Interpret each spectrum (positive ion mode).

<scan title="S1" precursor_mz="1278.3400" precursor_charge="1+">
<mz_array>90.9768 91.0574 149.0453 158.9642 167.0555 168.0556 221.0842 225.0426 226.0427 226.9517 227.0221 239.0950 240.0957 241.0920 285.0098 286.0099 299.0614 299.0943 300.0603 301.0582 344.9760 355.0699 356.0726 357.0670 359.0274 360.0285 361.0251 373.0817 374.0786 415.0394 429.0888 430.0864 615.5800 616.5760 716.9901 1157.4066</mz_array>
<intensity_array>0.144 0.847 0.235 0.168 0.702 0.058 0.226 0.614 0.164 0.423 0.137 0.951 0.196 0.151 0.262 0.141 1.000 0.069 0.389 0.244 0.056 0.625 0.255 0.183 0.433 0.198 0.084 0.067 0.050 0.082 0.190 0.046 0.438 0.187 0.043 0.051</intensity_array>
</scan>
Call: Likely siloxane background ion. Estimated probability 0.95. It comes off at 767 s.

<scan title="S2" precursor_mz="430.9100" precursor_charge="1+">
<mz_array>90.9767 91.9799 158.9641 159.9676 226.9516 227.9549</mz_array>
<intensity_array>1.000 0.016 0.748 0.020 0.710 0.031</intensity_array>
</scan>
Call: Likely inorganic or metal-containing ion. Estimated probability 0.80. It comes off at 767 s.

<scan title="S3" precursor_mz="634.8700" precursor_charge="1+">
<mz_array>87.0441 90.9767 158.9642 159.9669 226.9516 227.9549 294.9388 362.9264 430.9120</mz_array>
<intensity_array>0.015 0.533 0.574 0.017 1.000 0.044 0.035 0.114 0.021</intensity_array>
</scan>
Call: Likely inorganic or metal-containing ion. Estimated probability 0.80. It comes off at 770 s.

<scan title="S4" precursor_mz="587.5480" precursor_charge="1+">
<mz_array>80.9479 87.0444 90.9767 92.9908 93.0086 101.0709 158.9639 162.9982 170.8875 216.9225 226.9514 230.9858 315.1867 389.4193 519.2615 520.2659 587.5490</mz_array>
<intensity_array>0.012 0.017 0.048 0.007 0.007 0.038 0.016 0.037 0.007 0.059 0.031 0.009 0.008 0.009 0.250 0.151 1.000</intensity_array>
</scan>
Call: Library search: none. Formula: undetermined. Low-mass fragments fit 101.0709 C4H9N2O+, 87.0444 C4H7O2+. It comes off at 770 s.

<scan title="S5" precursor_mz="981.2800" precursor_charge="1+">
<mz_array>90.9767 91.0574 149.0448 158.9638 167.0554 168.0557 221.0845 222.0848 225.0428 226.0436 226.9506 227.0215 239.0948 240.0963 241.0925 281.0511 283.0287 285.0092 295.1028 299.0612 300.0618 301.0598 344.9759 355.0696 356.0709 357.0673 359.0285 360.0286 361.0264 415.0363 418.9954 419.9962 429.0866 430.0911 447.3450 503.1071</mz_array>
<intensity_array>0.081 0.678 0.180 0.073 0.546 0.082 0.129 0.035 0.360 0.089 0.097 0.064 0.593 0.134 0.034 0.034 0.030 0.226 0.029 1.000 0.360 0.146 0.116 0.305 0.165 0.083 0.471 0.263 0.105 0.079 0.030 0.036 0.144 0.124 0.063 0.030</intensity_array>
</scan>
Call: Likely siloxane background ion. Estimated probability 0.95. It comes off at 771 s.

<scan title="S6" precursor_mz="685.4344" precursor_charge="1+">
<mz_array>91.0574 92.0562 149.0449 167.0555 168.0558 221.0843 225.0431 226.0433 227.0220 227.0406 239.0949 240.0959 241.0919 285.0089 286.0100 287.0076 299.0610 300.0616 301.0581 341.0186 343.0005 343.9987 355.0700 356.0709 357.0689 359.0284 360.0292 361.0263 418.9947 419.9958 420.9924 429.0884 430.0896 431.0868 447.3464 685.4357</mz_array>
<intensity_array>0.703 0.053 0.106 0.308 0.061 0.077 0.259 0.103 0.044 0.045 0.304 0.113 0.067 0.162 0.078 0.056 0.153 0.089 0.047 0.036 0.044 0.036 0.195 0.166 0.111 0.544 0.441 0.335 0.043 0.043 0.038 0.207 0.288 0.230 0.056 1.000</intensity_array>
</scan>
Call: Likely siloxane background ion. This scan alone may not settle the call. Estimated probability 0.93. It comes off at 773 s.

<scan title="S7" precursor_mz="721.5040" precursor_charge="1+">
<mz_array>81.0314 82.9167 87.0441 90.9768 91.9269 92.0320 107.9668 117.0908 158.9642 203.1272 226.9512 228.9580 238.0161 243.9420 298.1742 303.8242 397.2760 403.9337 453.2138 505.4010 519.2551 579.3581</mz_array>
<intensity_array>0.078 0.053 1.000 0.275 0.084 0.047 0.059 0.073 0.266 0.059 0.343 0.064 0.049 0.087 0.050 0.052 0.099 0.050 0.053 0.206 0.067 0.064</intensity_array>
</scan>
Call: Tentative composition C44H70N2O4P+. This ion alone may not settle the call. It comes off at 773 s.

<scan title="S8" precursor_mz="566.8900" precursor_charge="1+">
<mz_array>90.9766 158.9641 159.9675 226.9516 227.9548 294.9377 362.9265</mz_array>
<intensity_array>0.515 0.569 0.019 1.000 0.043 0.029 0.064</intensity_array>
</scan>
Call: Likely inorganic or metal-containing ion. Estimated probability 0.80. It comes off at 774 s.

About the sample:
Source given for the study: environmental samples
Instrument: Q Exactive
Preparation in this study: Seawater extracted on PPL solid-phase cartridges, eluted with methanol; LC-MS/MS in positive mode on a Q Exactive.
Material: seawater dissolved organic matter
Method: positive mode
Extract: PPL solid-phase extraction
Project: Marine DOM Hawaii K-Bay Survey
Keywords: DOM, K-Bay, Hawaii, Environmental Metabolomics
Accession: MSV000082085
